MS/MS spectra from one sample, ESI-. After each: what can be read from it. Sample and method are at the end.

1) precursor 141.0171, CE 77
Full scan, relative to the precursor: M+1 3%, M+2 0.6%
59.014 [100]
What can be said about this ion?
Likely salt cluster ion: C4H6O4Na-. A better scan would help confirm this. Confidence 0.95. RT = 228 s

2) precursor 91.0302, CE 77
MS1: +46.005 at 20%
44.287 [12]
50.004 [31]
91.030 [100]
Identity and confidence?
C5H3N2-; most likely C5H4N2 as [M-H]-. No structure assigned. A better scan would help confirm this. Confidence 0.91. RT = 228 s.
Possible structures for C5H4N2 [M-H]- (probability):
- Pyrrole-2-carbonitrile, N#Cc1ccc[nH]1: 28%
- 1H-pyrrole-3-carbonitrile, N#Cc1cc[nH]c1: 5%
- something else: 67%

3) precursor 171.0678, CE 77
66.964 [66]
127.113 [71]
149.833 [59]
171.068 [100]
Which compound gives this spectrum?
Tentative composition C9H7N4-. A better scan would help confirm this. The spectrum may be mixed. RT = 229 s

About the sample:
Source: Escherichia coli
MS platform: Thermo Orbitrap Exploris 240
Preparation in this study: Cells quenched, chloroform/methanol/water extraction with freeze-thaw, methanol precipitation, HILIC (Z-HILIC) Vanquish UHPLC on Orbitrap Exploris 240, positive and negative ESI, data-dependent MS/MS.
Material: bacterial cell pellet
Treatment: untreated growth control
Time: 2 h
Strain: clinical isolate
Sample metadata: sample source: E coli bacteria medium supernatant
Project: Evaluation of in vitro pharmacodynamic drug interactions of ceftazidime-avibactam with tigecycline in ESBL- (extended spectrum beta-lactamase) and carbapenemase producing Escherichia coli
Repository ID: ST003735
